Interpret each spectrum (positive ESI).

{"id": 1, "precursorMz": 756.5552, "mz_array": [125.0003, 131.0916, 146.9805, 166.0667, 184.0731, 185.0721, 207.0746, 219.1964, 264.2724, 372.1606, 380.7348, 387.0426, 434.3316, 457.1945, 478.3675, 551.4997, 573.4821, 576.2812, 613.5069, 618.9826, 648.1045, 756.5554], "intensity_array": [8, 2, 3, 9, 100, 3, 4, 4, 3, 3, 7, 2, 3, 3, 4, 4, 3, 3, 3, 4, 3, 32], "assignment": ["C2H6O4P+", "", "", "", "C5H15NO4P+", "", "", "", "", "", "", "", "", "", "", "", "", "", "", "", "", "precursor"]}
Annotation: Probably PC 34:3, C42H78NO8P, as [M+H]+. tR 628 s.

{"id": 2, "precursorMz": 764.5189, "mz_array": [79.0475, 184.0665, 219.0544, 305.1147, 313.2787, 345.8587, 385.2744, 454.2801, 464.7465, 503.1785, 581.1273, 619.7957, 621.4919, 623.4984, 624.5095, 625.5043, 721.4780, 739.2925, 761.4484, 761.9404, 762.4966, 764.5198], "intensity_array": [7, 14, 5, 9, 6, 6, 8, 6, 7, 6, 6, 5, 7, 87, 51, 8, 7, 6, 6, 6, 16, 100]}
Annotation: Tentative composition C43H75NO8P+. tR 633 s.

{"id": 3, "precursorMz": 194.1158, "mz_array": [93.0676, 113.9421, 128.9742, 131.0683, 131.0933, 132.8867, 134.9809, 135.0448, 154.9630, 174.9549, 188.9516, 194.1182], "intensity_array": [6, 7, 8, 6, 10, 4, 4, 42, 5, 5, 4, 100], "assignment": ["", "", "", "", "", "", "", "C8H7O2+ (loss of C3H9N)", "", "", "", "precursor"]}
Annotation: Ion C11H16NO2+, likely [M+H]+ of C11H15NO2; structure open. This scan alone may not settle the call. tR 633 s.

{"id": 4, "precursorMz": 132.1017, "mz_array": [83.9970, 86.0968, 87.0964, 88.0058, 89.0093, 97.0089, 106.0128, 109.0203, 111.0221, 115.9610, 120.0125, 121.9626, 129.9767, 132.1022], "intensity_array": [9, 86, 10, 6, 8, 22, 10, 9, 20, 11, 7, 6, 5, 100], "assignment": ["", "C5H12N+ (loss of CH2O2)", "", "", "", "", "", "", "", "", "", "", "", "precursor"]}
Annotation: Tentatively Leucine, CC(C)CC(N)C(=O)O or a related isomer (C6H13NO2, [M+H]+). Class: Carboxylic acids and derivatives. This scan alone may not settle the call. tR 636 s.
Ranked candidates for C6H13NO2 [M+H]+: 0.54 Leucine, CC(C)CC(N)C(=O)O; 0.10 Isoleucine, CCC(C)C(N)C(=O)O; 0.36 other

{"id": 5, "precursorMz": 124.0390, "mz_array": [80.0489, 115.9639, 116.9702, 124.0390], "intensity_array": [8, 3, 4, 100], "assignment": ["C5H6N+ (loss of CO2)", "", "", "precursor"]}
Annotation: Tentatively nicotinic acid, O=C(O)c1cccnc1 (C6H5NO2, [M+H]+). Class: Pyridines and derivatives. tR 642 s.
Ranked candidates for C6H5NO2 [M+H]+: 0.59 nicotinic acid, O=C(O)c1cccnc1; 0.13 Isonicotinic acid, O=C(O)c1ccncc1; 0.03 Picolinic acid, O=C(O)c1ccccn1; 0.25 other

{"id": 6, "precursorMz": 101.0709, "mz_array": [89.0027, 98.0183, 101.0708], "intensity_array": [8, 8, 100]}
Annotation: Tentative composition C4H9N2O+. This scan alone may not settle the call. tR 642 s.

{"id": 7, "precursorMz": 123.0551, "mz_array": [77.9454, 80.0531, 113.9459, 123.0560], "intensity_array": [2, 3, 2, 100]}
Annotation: Ion C6H7N2O+, likely [M+H]+ of C6H6N2O; structure open. tR 644 s.

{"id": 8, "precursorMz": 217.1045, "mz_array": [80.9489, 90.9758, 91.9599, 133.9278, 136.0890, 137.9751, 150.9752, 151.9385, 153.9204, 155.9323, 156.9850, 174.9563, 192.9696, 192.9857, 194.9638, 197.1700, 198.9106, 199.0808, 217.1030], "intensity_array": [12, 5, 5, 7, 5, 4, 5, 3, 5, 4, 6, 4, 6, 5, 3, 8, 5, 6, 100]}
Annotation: Likely inorganic or metal-containing ion. This scan alone may not settle the call. tR 650 s.

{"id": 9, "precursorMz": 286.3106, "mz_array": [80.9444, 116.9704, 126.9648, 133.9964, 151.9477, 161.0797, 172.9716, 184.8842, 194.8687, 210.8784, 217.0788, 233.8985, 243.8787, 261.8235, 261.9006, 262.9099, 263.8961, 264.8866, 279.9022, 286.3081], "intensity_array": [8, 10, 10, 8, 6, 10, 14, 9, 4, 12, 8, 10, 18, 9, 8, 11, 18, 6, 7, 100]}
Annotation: Tentative composition C18H40NO+. This scan alone may not settle the call. tR 651 s.

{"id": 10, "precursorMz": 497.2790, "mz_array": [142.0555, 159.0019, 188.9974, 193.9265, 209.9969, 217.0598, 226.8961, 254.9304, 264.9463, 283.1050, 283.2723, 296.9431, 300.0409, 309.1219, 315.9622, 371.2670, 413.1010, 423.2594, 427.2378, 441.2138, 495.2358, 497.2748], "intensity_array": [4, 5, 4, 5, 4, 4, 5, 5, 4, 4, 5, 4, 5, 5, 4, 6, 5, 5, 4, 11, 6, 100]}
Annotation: The ion is C28H43NaO4P+. Another ion of the same compound would help confirm this. tR 652 s.

{"id": 11, "precursorMz": 475.2972, "mz_array": [123.0451, 183.0629, 216.0729, 251.0468, 252.0564, 277.0717, 286.9256, 307.1083, 308.1101, 363.0327, 363.1714, 363.7193, 364.1761, 413.1227, 419.1880, 419.2356, 420.2379, 422.8667, 472.2484, 472.8010, 473.3088, 475.2953], "intensity_array": [4, 5, 4, 54, 11, 6, 5, 56, 13, 4, 100, 5, 17, 4, 6, 43, 19, 4, 6, 6, 4, 46], "assignment": ["", "", "", "", "", "", "", "C16H20O4P+", "", "", "C20H28O4P+", "", "", "", "", "C24H36O4P+ (loss of C4H8)", "", "", "", "", "", "precursor"]}
Annotation: Ion C28H44O4P+, likely [M+H]+ of C28H43O4P; structure open. Class: Organic phosphoric acids and derivatives. tR 652 s.
Ranked candidates for C28H43O4P [M+H]+: 0.30 bis(2,4-ditert-butylphenyl) hydrogen phosphate, CC(C)(C)c1ccc(OP(=O)(O)Oc2ccc(C(C)(C)C)cc2C(C)(C)C)c(C(C)(C)C)c1; 0.07 bis(2,6-ditert-butylphenyl) hydrogen phosphate, CC(C)(C)c1cccc(C(C)(C)C)c1OP(=O)(O)Oc1c(C(C)(C)C)cccc1C(C)(C)C; 0.04 CC(C)(C)CC(C)(C)c1ccc(OP(=O)(O)Oc2ccc(C(C)(C)CC(C)(C)C)cc2)cc1; 0.03 bis(3,5-ditert-butylphenyl) hydrogen phosphate, CC(C)(C)c1cc(OP(=O)(O)Oc2cc(C(C)(C)C)cc(C(C)(C)C)c2)cc(C(C)(C)C)c1; 0.56 other

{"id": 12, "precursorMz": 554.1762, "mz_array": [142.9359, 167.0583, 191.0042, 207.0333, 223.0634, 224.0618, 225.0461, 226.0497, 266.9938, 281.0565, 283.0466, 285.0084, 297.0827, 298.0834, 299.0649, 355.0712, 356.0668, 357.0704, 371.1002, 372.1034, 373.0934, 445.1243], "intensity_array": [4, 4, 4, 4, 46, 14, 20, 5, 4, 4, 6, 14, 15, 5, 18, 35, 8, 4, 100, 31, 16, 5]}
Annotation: Likely siloxane background ion. tR 659 s.

{"id": 13, "precursorMz": 782.5693, "mz_array": [124.9986, 146.9825, 184.0217, 184.0727, 185.0745, 306.7771, 335.2745, 528.2392, 573.4841, 595.4622, 595.5258, 596.4700, 639.5302, 719.4599, 720.4567, 740.5390, 778.5378, 779.4388, 779.5416, 780.4651, 780.5480, 782.5762], "intensity_array": [2, 8, 1, 100, 6, 2, 1, 1, 3, 3, 2, 4, 2, 4, 3, 2, 14, 4, 18, 3, 24, 16], "assignment": ["", "C2H5NaO4P+", "", "", "", "", "", "", "", "", "", "", "", "", "", "", "", "", "", "", "", ""]}
Annotation: The ion is C42H82NNaO8P+. Class: Glycerophospholipids. This scan alone may not settle the call. tR 663 s.

{"id": 14, "precursorMz": 365.2228, "mz_array": [123.0447, 166.0663, 179.0743, 180.0767, 195.0932, 207.0645, 208.0742, 209.0556, 223.0833, 224.0720, 235.0836, 236.0759, 238.0704, 251.0814, 252.0892, 253.0979, 254.1024, 265.0987, 340.2338, 350.2029, 351.2102, 365.2227], "intensity_array": [3, 2, 3, 3, 5, 5, 3, 3, 10, 3, 14, 3, 4, 100, 42, 22, 5, 4, 2, 19, 8, 74], "assignment": ["", "", "", "", "", "", "", "", "", "", "", "", "", "C15H11N2O2+", "", "C15H13N2O2+", "", "", "", "", "", "precursor"]}
Annotation: Tentatively 1-(methylamino)-4-(octylamino)anthracene-9,10-dione, CCCCCCCCNc1ccc(NC)c2c1C(=O)c1ccccc1C2=O or a related isomer (C23H28N2O2, [M+H]+). Class: Anthracenes. tR 664 s.
Ranked candidates for C23H28N2O2 [M+H]+: 0.25 1-(methylamino)-4-(octylamino)anthracene-9,10-dione, CCCCCCCCNc1ccc(NC)c2c1C(=O)c1ccccc1C2=O; 0.20 1-(2-ethylhexylamino)-4-(methylamino)anthracene-9,10-dione, CCCCC(CC)CNc1ccc(NC)c2c1C(=O)c1ccccc1C2=O; 0.55 other

{"id": 15, "precursorMz": 132.1018, "mz_array": [78.9965, 86.0965, 87.0996, 97.0065, 100.0109, 107.0108, 109.0137, 111.0206, 112.0179, 114.0170, 117.9632, 118.9661, 121.0227, 121.9687, 132.1012], "intensity_array": [5, 53, 5, 5, 5, 3, 6, 15, 12, 6, 4, 4, 5, 5, 100], "assignment": ["", "C5H12N+ (loss of CH2O2)", "", "", "", "", "", "", "", "", "", "", "", "", "precursor"]}
Annotation: Tentatively Leucine, CC(C)CC(N)C(=O)O or a related isomer (C6H13NO2, [M+H]+). Class: Carboxylic acids and derivatives. This scan alone may not settle the call. tR 671 s.
Ranked candidates for C6H13NO2 [M+H]+: 0.51 Leucine, CC(C)CC(N)C(=O)O; 0.07 Isoleucine, CCC(C)C(N)C(=O)O; 0.42 other

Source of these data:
MS platform: maXis
Run type: pooled QC
Data set: CalTech murine model autism study
Tags: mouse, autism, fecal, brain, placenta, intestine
